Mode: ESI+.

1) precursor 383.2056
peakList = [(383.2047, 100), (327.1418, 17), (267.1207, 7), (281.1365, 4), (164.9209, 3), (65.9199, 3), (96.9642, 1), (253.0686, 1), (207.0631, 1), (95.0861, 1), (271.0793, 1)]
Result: [M+Na]+ of C18H32O7, probably Tributyl citrate, CCCCOC(=O)CC(O)(CC(=O)OCCCC)C(=O)OCCCC. Likely class: Carboxylic acids and derivatives. Confidence 0.87. Eluted at 1 s. CE 27.5.
Annotated peaks: m/z 383.2047 C18H32NaO7+ (precursor) | m/z 327.1418 C14H24NaO7+ | m/z 281.1365 C13H22NaO5+ | m/z 271.0793 C10H16NaO7+ | m/z 267.1207 C12H20NaO5+ | m/z 253.0686 C10H14NaO6+ | m/z 207.0631 C9H12NaO4+ | m/z 95.0861 C7H11+
Structure candidates for C18H32O7 [M+Na]+, most likely first: Tributyl citrate, CCCCOC(=O)CC(O)(CC(=O)OCCCC)C(=O)OCCCC: 87% | tris(2-methylpropyl) 2-hydroxypropane-1,2,3-tricarboxylate, CC(C)COC(=O)CC(O)(CC(=O)OCC(C)C)C(=O)OCC(C)C: 6% | none of these: 7%

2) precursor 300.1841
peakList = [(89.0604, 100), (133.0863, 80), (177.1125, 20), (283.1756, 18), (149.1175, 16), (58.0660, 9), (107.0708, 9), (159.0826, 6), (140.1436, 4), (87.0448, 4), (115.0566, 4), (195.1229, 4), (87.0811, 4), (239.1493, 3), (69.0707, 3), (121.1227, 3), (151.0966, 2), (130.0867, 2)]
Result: By mass alone: 149.1175 C7H17O3+, 107.0708 C4H11O3+, 89.0604 C4H9O2+, 58.0660 C3H8N+. The spectrum may be mixed. Eluted at 51 s. CE 27.5.

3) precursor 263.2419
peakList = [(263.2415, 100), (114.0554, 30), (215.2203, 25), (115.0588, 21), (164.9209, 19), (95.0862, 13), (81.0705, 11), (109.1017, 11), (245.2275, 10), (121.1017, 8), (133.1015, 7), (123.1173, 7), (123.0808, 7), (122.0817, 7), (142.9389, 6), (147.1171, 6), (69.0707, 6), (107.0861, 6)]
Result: Tentative composition C14H32NO3+. The selected precursor is its M+1 isotope peak. Eluted at 62 s. CE 27.5.

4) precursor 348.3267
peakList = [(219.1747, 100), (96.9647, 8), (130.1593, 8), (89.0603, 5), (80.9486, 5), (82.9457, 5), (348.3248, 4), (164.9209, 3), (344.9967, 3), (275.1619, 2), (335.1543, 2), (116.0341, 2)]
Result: Candidate ion formulas, none certain: C23H42NO+ (score 0.62, explains 39%). The first would be C23H41NO as [M+H]+. If C23H42NO+: peaks explained: 219.1747 C15H23O+, 130.1593 C8H20N+. Eluted at 64 s. CE 27.5.

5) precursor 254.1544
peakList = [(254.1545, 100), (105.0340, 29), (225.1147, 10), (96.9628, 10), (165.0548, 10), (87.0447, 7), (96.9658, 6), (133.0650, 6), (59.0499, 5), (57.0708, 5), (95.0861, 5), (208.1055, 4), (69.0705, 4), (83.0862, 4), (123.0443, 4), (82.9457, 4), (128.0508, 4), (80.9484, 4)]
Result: Tentative composition C17H20NO+. Eluted at 88 s. CE 27.5.

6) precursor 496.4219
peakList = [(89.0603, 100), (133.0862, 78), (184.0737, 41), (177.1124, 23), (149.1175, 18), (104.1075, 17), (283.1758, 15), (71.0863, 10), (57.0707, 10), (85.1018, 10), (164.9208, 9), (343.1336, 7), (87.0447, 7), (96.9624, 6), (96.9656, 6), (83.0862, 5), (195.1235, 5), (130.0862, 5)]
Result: By mass alone: 149.1175 C7H17O3+, 133.0862 C6H13O3+, 104.1075 C5H14NO+, 89.0603 C4H9O2+, 87.0447 C4H7O2+, 85.1018 C6H13+, 83.0862 C6H11+, 71.0863 C5H11+, 57.0707 C4H9+. Eluted at 221 s. CE 27.5.

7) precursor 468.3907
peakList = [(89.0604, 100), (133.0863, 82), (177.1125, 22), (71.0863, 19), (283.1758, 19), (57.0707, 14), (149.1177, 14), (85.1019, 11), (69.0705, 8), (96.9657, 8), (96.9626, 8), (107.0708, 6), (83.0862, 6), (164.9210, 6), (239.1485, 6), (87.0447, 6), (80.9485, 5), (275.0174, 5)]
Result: [M+NH4]+ of C24H50O7; a weak lead is Hexaethylene glycol monododecyl ether, CCCCCCCCCCCCOCCOCCOCCOCCOCCOCCO or something close to it. Likely class: Organooxygen compounds. Confidence 0.54. Eluted at 227 s. CE 27.5.
Annotated peaks: m/z 283.1758 C12H27O7+ | m/z 149.1177 C7H17O3+ | m/z 107.0708 C4H11O3+ | m/z 87.0447 C4H7O2+ | m/z 85.1019 C6H13+ | m/z 83.0862 C6H11+ | m/z 71.0863 C5H11+ | m/z 69.0705 C5H9+ | m/z 57.0707 C4H9+
Structure candidates for C24H50O7 [M+NH4]+, most likely first: Hexaethylene glycol monododecyl ether, CCCCCCCCCCCCOCCOCCOCCOCCOCCOCCO: 54% | none of these: 46%

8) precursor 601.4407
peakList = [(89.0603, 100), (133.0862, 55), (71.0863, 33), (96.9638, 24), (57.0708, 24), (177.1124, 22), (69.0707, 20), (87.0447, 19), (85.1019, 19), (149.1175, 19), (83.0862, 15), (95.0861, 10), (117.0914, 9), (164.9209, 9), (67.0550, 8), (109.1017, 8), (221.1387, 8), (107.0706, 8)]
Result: By mass alone: 149.1175 C7H17O3+, 133.0862 C6H13O3+, 117.0914 C6H13O2+, 109.1017 C8H13+, 107.0706 C4H11O3+, 95.0861 C7H11+, 89.0603 C4H9O2+, 87.0447 C4H7O2+, 85.1019 C6H13+, 83.0862 C6H11+, 71.0863 C5H11+, 69.0707 C5H9+, 67.0550 C5H7+, 57.0708 C4H9+. Candidate ion formulas, none certain: C27H61N4O10+ (score 0.26, explains 91%). Eluted at 251 s. CE 27.5.

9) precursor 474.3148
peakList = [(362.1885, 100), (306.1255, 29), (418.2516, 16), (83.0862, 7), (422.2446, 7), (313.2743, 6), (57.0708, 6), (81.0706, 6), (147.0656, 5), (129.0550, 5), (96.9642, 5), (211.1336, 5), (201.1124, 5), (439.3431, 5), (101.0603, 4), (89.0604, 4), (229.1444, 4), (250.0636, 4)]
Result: By mass alone: 129.0550 C6H9O3+, 83.0862 C6H11+, 81.0706 C6H9+, 57.0708 C4H9+. Eluted at 299 s. CE 27.5.

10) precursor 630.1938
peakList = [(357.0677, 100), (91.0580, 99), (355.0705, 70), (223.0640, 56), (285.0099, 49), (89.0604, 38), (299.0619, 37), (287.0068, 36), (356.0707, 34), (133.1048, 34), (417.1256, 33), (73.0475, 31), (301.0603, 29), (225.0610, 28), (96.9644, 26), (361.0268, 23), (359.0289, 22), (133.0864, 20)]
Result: By mass alone: 133.0864 C6H13O3+, 89.0604 C4H9O2+. Eluted at 310 s. CE 27.5.

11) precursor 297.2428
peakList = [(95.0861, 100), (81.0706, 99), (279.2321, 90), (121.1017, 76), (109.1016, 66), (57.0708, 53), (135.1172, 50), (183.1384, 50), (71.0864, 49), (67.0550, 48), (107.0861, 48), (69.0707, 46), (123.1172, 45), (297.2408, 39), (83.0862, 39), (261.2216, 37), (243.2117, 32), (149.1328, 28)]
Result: Tentatively the lipid FA 18:2;O (C18H32O3, [M+H]+). Confidence 0.53. Eluted at 313 s. CE 27.5.
Annotated peaks: m/z 297.2408 C18H33O3+ (precursor) | m/z 243.2117 C18H27+ | m/z 183.1384 C11H19O2+ | m/z 149.1328 C11H17+ | m/z 109.1016 C8H13+ | m/z 107.0861 C8H11+ | m/z 95.0861 C7H11+ | m/z 83.0862 C6H11+ | m/z 81.0706 C6H9+ | m/z 71.0864 C5H11+ | m/z 69.0707 C5H9+ | m/z 67.0550 C5H7+ | m/z 57.0708 C4H9+

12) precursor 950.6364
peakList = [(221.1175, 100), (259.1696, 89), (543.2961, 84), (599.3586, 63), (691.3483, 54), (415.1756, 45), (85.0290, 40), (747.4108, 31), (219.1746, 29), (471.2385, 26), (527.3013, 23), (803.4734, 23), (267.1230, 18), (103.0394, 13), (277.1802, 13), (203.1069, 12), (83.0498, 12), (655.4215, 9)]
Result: By mass alone: 103.0394 C4H7O3+, 85.0290 C4H5O2+, 83.0498 C5H7O+. Eluted at 327 s. CE 27.5.

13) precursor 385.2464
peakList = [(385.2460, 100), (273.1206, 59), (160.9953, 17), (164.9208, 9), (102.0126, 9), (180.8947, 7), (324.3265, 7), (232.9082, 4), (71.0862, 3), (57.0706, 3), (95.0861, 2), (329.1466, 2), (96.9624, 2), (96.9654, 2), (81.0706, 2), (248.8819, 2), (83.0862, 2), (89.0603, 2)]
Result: By mass alone: 71.0862 C5H11+, 57.0706 C4H9+. The spectrum may be mixed. Eluted at 384 s. CE 27.5.

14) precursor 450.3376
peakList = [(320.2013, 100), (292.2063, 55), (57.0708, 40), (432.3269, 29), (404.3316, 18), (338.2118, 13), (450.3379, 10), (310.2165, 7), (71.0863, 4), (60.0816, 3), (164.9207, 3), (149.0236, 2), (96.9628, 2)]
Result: Tentative composition C30H44NO2+. Another ion of the same compound would help confirm this. Confidence 0.56. Eluted at 389 s. CE 27.5.
Annotated peaks: m/z 450.3379 C30H44NO2+ (precursor) | m/z 432.3269 C30H42NO+ | m/z 320.2013 C22H26NO+ | m/z 57.0708 C4H9+

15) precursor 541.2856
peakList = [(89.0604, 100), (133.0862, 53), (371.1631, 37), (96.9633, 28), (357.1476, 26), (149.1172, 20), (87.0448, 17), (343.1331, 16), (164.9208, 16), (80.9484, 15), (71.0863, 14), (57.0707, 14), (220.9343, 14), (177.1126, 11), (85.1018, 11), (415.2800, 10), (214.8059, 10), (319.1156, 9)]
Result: The ion is C30H47KO4P+. Another ion of the same compound would help confirm this. Eluted at 390 s. CE 27.5.

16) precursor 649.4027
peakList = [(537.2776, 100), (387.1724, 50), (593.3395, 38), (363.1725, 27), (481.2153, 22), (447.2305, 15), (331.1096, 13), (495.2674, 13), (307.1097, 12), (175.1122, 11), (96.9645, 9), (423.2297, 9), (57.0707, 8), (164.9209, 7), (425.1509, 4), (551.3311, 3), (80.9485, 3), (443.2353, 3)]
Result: By mass alone: 57.0707 C4H9+. Candidate ion formulas, none certain: C33H63O8P2+ (score 0.19, explains 87%). Eluted at 459 s. CE 27.5.

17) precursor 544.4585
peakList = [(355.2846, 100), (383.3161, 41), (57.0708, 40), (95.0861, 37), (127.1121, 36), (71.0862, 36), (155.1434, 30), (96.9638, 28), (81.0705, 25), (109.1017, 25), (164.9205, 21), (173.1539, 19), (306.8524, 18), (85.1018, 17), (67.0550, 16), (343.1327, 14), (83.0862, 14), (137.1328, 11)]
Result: The ion is C31H62NO6+. Likely class: Glycerolipids. Confidence 1.00. Eluted at 469 s. CE 27.5.
Annotated peaks: m/z 383.3161 C23H43O4+ | m/z 173.1539 C10H21O2+ | m/z 155.1434 C10H19O+ | m/z 137.1328 C10H17+ | m/z 127.1121 C8H15O+ | m/z 109.1017 C8H13+ | m/z 95.0861 C7H11+ | m/z 85.1018 C6H13+ | m/z 83.0862 C6H11+ | m/z 81.0705 C6H9+ | m/z 71.0862 C5H11+ | m/z 67.0550 C5H7+ | m/z 57.0708 C4H9+

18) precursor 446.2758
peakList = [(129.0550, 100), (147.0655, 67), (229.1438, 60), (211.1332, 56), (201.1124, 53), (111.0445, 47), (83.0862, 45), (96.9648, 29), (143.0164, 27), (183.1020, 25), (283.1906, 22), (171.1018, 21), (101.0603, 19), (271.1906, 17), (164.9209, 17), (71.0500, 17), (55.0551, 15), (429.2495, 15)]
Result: Likely formula C22H36O8 ([M+NH4]+, ion C22H40NO8+). Confidence 0.90. Eluted at 488 s. CE 27.5.
Annotated peaks: m/z 429.2495 C22H37O8+ | m/z 229.1438 C12H21O4+ | m/z 211.1332 C12H19O3+ | m/z 201.1124 C10H17O4+ | m/z 183.1020 C10H15O3+ | m/z 171.1018 C9H15O3+ | m/z 147.0655 C6H11O4+ | m/z 129.0550 C6H9O3+ | m/z 111.0445 C6H7O2+ | m/z 101.0603 C5H9O2+ | m/z 83.0862 C6H11+ | m/z 71.0500 C4H7O+ | m/z 55.0551 C4H7+
Structure candidates for C22H36O8 [M+NH4]+, most likely first: O=C1CCCCC(=O)OCCCCOC(=O)CCCCC(=O)OCCCCCCO1 (in silico): 9% | CC1(C)COC(=O)CCCCC(=O)OCC(C)(C)COC(=O)CCCCC(=O)OC1: 4% | O=C1CCCCCCC(=O)OCCCCOC(=O)CCCCC(=O)OCCCCO1 (in silico): 3% | none of these: 84%

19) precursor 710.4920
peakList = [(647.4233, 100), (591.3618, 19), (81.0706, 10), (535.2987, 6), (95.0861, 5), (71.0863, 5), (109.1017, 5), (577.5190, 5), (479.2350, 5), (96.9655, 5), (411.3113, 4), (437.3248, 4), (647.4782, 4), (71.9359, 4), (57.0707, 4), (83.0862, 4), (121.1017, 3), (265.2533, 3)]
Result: By mass alone: 95.0861 C7H11+, 81.0706 C6H9+, 71.0863 C5H11+. Eluted at 561 s. CE 27.5.

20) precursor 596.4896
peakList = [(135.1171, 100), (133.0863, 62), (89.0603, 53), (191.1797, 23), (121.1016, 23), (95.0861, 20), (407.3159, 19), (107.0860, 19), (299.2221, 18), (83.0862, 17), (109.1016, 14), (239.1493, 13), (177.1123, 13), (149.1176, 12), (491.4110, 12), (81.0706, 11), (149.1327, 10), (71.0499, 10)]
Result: Tentative composition C35H66NO6+. The spectrum may be mixed. Eluted at 598 s. CE 27.5.
Annotated peaks: m/z 491.4110 C31H55O4+ | m/z 299.2221 C17H31O4+ | m/z 239.1493 C10H23O6+ | m/z 191.1797 C14H23+ | m/z 149.1327 C11H17+ | m/z 149.1176 C7H17O3+ | m/z 109.1016 C8H13+ | m/z 107.0860 C8H11+ | m/z 95.0861 C7H11+ | m/z 83.0862 C6H11+ | m/z 81.0706 C6H9+ | m/z 71.0499 C4H7O+

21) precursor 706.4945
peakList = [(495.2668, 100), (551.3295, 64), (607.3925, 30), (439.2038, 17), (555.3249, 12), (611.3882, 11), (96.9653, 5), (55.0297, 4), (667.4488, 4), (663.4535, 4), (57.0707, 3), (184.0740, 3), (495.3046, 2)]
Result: Candidate ion formulas, none certain: C46H64N3O3+ (score 0.11, explains 67%). Eluted at 638 s. CE 27.5.

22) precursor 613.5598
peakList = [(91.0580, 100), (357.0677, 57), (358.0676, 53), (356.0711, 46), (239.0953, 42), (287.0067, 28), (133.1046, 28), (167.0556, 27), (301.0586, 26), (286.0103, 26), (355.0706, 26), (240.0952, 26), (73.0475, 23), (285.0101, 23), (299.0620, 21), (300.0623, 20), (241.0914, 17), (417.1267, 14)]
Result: The ion is C37H74NO5+. The selected precursor is its M+1 isotope peak. The spectrum may be mixed. Eluted at 641 s. CE 27.5.

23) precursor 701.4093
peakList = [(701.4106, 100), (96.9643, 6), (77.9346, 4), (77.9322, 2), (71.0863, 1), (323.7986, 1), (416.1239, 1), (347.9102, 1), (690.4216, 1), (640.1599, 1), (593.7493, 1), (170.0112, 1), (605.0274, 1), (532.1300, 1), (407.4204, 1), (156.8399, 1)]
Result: The ion is C42H63KO4P+. Another ion of the same compound would help confirm this. Eluted at 642 s. CE 27.5.

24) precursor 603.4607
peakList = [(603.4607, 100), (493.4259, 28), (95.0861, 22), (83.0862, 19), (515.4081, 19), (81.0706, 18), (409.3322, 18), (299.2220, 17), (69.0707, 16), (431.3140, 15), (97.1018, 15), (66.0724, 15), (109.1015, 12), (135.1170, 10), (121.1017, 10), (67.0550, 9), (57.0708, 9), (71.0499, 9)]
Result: Tentative composition C35H64NaO6+. Eluted at 666 s. CE 27.5.
Annotated peaks: m/z 603.4607 C35H64NaO6+ (precursor) | m/z 515.4081 C31H56NaO4+ | m/z 431.3140 C25H44NaO4+ | m/z 299.2220 C17H31O4+ | m/z 109.1015 C8H13+ | m/z 97.1018 C7H13+ | m/z 95.0861 C7H11+ | m/z 83.0862 C6H11+ | m/z 81.0706 C6H9+ | m/z 71.0499 C4H7O+ | m/z 69.0707 C5H9+ | m/z 67.0550 C5H7+ | m/z 57.0708 C4H9+

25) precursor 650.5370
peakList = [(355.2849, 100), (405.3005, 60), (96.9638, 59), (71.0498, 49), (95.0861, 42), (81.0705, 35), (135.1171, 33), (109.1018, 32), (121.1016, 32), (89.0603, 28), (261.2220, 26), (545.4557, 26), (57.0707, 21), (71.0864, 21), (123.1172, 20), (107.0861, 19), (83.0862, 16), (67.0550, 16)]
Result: Tentative composition C37H73NNaO6+. Another ion of the same compound would help confirm this. Confidence 0.83. Eluted at 708 s. CE 27.5.
Annotated peaks: m/z 545.4557 C33H62NaO4+ | m/z 405.3005 C23H42NaO4+ | m/z 261.2220 C18H29O+ | m/z 109.1018 C8H13+ | m/z 107.0861 C8H11+ | m/z 95.0861 C7H11+ | m/z 83.0862 C6H11+ | m/z 81.0705 C6H9+ | m/z 71.0864 C5H11+ | m/z 71.0498 C4H7O+ | m/z 67.0550 C5H7+ | m/z 57.0707 C4H9+

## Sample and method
Source: Homo sapiens
Acquired on: Thermo Q Exactive Orbitrap
Preparation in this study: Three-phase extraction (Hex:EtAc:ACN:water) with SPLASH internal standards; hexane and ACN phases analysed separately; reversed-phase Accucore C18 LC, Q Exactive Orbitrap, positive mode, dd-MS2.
Clinical group: healthy
Material: adipose tissue
Extract: hexane phase (neutral lipids)
This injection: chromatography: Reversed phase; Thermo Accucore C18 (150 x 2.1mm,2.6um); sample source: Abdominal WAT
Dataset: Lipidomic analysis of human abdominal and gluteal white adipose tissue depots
